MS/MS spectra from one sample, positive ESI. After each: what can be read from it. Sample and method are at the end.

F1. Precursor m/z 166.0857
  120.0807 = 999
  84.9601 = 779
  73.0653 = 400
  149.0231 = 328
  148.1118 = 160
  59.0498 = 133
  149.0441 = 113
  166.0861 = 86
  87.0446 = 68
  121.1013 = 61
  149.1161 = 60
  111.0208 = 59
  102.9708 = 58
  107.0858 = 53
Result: Neutral losses: CH2O2 to 120.0807. [M+H]+ of C9H11NO2, probably Phenylalanine, NC(Cc1ccccc1)C(=O)O. Confidence 0.85. It comes off at 1.6 min.
Chance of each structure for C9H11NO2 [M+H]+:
Phenylalanine, NC(Cc1ccccc1)C(=O)O, p=0.85
not listed, p=0.15

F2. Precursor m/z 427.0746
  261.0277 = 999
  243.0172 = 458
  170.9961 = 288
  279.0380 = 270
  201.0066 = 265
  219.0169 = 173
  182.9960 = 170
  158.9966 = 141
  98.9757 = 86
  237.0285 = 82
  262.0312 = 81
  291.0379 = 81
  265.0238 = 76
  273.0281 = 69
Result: Likely metal adduct ion. Confidence 0.58. It comes off at 1.5 min.

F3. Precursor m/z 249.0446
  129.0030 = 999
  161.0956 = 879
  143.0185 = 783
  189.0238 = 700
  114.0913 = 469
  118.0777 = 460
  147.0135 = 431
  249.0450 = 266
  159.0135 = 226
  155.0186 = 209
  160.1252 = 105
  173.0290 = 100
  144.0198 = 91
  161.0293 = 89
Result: Neutral losses: C2H4O2 to 189.0238. No confident formula. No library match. It comes off at 1.5 min.

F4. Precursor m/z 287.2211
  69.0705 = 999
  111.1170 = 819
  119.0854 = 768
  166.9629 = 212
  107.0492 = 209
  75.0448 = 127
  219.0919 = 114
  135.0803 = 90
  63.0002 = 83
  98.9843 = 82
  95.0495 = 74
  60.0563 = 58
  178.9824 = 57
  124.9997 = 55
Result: [M+H]+ of C16H30O4, probably 2,2,4-Trimethyl-1,3-pentadienol diisobutyrate, CC(C)C(=O)OCC(C)(C)C(OC(=O)C(C)C)C(C)C. Confidence 0.78. It comes off at 1.4 min.
Chance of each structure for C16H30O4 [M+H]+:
2,2,4-Trimethyl-1,3-pentadienol diisobutyrate, CC(C)C(=O)OCC(C)(C)C(OC(=O)C(C)C)C(C)C, p=0.78
not listed, p=0.22

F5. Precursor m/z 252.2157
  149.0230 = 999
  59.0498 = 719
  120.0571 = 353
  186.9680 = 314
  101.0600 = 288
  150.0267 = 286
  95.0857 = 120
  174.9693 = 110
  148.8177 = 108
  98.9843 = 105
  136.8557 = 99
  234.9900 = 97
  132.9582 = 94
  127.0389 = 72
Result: No confident formula. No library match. It comes off at 1.5 min.

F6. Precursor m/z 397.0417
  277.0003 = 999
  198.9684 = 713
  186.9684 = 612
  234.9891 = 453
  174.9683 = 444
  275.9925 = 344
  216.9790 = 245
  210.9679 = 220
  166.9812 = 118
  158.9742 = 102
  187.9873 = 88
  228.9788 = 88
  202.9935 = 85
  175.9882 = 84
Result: Likely inorganic or metal-containing ion. Confidence 0.80. It comes off at 1.5 min.

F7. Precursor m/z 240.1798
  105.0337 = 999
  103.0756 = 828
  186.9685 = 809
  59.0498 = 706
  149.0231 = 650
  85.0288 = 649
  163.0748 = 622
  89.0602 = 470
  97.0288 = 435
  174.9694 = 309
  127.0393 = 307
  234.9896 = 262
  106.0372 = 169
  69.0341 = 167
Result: Composition C10H26NO5+; not identified further. It comes off at 1.7 min.

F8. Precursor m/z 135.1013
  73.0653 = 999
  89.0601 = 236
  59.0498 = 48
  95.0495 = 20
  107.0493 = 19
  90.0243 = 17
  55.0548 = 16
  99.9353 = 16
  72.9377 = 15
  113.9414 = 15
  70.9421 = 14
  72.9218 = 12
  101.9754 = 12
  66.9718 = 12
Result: Neutral losses: C2H6O to 89.0601. [M+H]+ of C6H14O3, probably 2-(2-Ethoxyethoxy)ethanol, CCOCCOCCO. Class: Organooxygen compounds. Confidence 0.80. It comes off at 1.6 min.
Chance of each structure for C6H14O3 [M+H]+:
2-(2-Ethoxyethoxy)ethanol, CCOCCOCCO, p=0.80
not listed, p=0.20

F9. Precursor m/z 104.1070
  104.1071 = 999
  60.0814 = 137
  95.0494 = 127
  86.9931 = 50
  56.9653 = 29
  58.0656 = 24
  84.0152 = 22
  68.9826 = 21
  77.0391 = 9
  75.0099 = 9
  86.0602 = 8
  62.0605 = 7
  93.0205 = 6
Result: Neutral losses: C2H6O to 58.0656. [M]+ of C5H14NO, probably Choline, C[N+](C)(C)CCO. It comes off at 1.6 min.

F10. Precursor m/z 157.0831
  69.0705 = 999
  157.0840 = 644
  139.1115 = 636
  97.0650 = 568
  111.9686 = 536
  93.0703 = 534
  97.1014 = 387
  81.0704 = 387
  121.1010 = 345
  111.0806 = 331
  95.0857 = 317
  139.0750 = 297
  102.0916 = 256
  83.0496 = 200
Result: Tentative composition C6H14NaO3+. A better scan would help confirm this. It comes off at 1.5 min.

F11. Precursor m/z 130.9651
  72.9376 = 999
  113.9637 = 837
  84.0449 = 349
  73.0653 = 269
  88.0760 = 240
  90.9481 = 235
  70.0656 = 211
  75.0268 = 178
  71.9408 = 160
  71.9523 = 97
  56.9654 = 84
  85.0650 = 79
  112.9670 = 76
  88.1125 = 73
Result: Probably not a sample metabolite as such: iron adduct ion, FeC2H5NO2+. A better scan would help confirm this. Confidence 0.90. It comes off at 1.4 min.

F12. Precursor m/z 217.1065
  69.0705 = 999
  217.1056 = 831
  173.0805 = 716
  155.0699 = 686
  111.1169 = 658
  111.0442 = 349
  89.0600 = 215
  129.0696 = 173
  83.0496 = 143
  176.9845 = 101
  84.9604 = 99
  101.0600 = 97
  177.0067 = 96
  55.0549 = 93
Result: Likely formula C10H16O5 ([M+H]+, ion C10H17O5+). Confidence 0.87. It comes off at 1.4 min.
Chance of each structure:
Lactone G (AA-DEG), O=C1CCCCC(=O)OCCOCCO1 as [M+H]+, p=0.30
bis(2-hydroxyethyl) hexanedioate, O=C(CCCCC(=O)OCCO)OCCO as [M+H-H2O]+, p=0.10
6-[2-(2-hydroxyethoxy)ethoxy]-6-oxohexanoic acid, O=C(O)CCCCC(=O)OCCOCCO as [M+H-H2O]+, p=0.03
not listed, p=0.57

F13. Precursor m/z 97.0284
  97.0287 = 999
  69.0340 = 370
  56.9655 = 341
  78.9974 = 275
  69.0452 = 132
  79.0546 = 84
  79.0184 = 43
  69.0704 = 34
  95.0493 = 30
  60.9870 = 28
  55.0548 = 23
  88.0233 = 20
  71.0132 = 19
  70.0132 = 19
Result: Neutral losses: H2O to 79.0184, CO to 69.0340. Tentative composition C5H5O2+. It comes off at 1.5 min.

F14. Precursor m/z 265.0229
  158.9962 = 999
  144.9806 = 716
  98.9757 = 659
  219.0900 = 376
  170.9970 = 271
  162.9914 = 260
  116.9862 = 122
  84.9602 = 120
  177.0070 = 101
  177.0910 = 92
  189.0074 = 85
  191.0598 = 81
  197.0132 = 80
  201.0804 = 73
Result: Probably not a sample metabolite as such: calcium adduct ion, CaC7H13O8+. Confidence 0.68. It comes off at 1.4 min.

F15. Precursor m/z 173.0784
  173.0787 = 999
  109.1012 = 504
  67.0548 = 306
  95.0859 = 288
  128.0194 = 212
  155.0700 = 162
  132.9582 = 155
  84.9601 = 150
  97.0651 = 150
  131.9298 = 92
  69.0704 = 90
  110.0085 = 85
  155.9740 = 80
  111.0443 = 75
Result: Likely formula C6H14O4 ([M+Na]+, ion C6H14NaO4+). It comes off at 1.6 min.

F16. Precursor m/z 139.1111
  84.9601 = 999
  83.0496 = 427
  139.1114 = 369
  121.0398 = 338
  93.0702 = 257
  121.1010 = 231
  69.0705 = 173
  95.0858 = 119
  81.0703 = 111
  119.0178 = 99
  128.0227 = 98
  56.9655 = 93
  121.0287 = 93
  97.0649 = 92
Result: Neutral losses: H2O to 121.1010, C2H6O to 93.0702, C4H8 to 83.0496. Tentative composition C9H15O+. It comes off at 1.5 min.

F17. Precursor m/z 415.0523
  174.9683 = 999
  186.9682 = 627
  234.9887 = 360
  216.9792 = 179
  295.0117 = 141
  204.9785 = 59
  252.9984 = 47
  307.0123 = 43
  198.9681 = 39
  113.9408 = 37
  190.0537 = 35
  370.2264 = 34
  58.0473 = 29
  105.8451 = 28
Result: Probably not a sample metabolite as such: iron adduct ion, FeC10H21N3O11+. A better scan would help confirm this. Confidence 0.71. It comes off at 1.5 min.

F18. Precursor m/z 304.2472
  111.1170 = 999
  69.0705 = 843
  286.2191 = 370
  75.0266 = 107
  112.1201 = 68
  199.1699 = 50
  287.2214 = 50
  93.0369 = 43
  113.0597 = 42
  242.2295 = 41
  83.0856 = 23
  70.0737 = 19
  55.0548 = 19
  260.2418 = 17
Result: [M+NH4]+ of C16H30O4, probably 2,2,4-Trimethyl-1,3-pentadienol diisobutyrate, CC(C)C(=O)OCC(C)(C)C(OC(=O)C(C)C)C(C)C. Confidence 0.88. It comes off at 1.7 min.
Chance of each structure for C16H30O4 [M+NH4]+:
2,2,4-Trimethyl-1,3-pentadienol diisobutyrate, CC(C)C(=O)OCC(C)(C)C(OC(=O)C(C)C)C(C)C, p=0.88
not listed, p=0.12

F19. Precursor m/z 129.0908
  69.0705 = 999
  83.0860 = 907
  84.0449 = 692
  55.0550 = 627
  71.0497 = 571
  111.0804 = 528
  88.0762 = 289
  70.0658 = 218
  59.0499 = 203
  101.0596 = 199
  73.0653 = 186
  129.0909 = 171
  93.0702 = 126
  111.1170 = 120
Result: Neutral losses: H2O to 111.0804, C2H4 to 101.0596, CH2O2 to 83.0860, C2H4O2 to 69.0705. Small ions: 84.0449 C4H6NO+, 83.0860 C6H11+, 71.0497 C4H7O+, 69.0705 C5H9+, 55.0550 C4H7+. No confident formula. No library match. It comes off at 1.4 min.

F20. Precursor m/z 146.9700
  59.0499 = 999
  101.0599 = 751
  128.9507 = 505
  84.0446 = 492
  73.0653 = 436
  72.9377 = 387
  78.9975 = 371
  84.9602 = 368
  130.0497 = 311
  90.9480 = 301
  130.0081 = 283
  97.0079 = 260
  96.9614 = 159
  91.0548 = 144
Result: No confident formula. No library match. It comes off at 1.7 min.

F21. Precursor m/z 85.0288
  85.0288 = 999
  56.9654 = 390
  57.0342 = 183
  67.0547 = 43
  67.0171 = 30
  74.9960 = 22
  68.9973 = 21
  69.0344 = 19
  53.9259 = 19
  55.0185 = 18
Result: Neutral losses: CO to 57.0342. Composition C4H5O2+; not identified further. A better scan would help confirm this. It comes off at 1.5 min.

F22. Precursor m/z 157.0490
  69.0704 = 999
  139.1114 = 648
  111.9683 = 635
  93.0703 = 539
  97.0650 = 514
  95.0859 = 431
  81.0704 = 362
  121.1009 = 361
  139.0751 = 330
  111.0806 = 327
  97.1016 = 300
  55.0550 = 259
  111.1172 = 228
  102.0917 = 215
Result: Composition C7H9O4+; not identified further. A better scan would help confirm this. It comes off at 1.5 min.

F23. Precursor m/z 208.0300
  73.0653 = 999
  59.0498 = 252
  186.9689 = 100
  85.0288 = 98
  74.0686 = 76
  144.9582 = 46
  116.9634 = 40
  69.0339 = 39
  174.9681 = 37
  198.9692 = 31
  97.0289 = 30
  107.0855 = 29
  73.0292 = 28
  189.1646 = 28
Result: Small ions: 59.0498 C3H7O+. No confident formula. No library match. It comes off at 1.6 min.

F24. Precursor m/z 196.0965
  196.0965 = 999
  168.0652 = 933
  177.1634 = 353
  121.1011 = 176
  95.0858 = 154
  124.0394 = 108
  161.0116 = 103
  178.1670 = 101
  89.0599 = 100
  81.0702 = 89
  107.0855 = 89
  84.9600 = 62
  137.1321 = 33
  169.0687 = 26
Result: Neutral losses: C2H4 to 168.0652. Likely formula C10H14NO3 ([M]+, ion C10H14NO3+). Confidence 0.84. It comes off at 1.4 min.
Chance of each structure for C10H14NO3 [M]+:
CCOC(=O)c1ccc[n+](CCO)c1 (in silico), p=0.13
CCOC(=O)c1cc[n+](CCO)cc1 (in silico), p=0.07
not listed, p=0.80

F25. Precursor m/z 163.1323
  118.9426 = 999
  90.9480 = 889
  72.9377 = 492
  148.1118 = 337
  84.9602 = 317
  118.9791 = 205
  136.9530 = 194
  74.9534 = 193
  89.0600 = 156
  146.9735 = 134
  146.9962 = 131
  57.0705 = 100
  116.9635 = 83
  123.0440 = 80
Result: Likely formula C8H18O3 ([M+H]+, ion C8H19O3+). Much of the strong signal is not assigned to this ion. It comes off at 1.6 min.

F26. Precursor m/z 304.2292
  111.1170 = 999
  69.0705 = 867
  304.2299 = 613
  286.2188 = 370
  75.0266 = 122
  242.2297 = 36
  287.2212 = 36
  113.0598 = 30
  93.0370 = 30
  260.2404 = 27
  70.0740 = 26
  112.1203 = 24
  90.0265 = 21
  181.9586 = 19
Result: Neutral losses: H2O to 286.2188. Small ions: 111.1170 C8H15+, 69.0705 C5H9+. Candidate ion formulas, none certain: C16H34NO2S+ 0.65. If right, neutral C16H33NO2S, [M+H]+. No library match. It comes off at 1.5 min.

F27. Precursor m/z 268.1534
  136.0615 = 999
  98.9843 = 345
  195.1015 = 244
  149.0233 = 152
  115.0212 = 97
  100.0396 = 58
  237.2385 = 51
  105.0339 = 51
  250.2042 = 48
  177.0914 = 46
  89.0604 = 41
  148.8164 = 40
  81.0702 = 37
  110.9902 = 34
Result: Tentative composition C14H22NO4+. A better scan would help confirm this. Confidence 0.81. It comes off at 1.7 min.

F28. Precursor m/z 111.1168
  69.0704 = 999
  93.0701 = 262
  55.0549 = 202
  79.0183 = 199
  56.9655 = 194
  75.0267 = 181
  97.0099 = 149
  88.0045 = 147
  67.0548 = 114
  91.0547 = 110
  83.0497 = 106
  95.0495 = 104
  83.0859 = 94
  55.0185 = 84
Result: Neutral losses: C3H6 to 69.0704, C4H8 to 55.0549. Composition C8H15+; not identified further. It comes off at 1.7 min.

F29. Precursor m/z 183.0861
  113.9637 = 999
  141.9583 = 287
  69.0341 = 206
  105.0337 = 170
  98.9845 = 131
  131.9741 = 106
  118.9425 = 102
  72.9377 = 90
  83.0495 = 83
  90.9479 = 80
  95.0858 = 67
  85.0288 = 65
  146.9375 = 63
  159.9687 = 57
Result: Composition C6H15O6+; not identified further. Much of the strong signal is not assigned to this ion. It comes off at 1.5 min.

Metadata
The study covers: Bacteria, Fungi
Mass spectrometer: Q Exactive Plus
Study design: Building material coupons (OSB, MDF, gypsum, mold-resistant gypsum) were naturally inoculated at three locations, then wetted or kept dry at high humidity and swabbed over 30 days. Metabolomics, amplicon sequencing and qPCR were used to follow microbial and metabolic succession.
Material: building material coupon swab
Setting: high humidity chamber (94% relative humidity)
Data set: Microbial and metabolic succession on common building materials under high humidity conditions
Keywords: metabolomics, built environment
Accession: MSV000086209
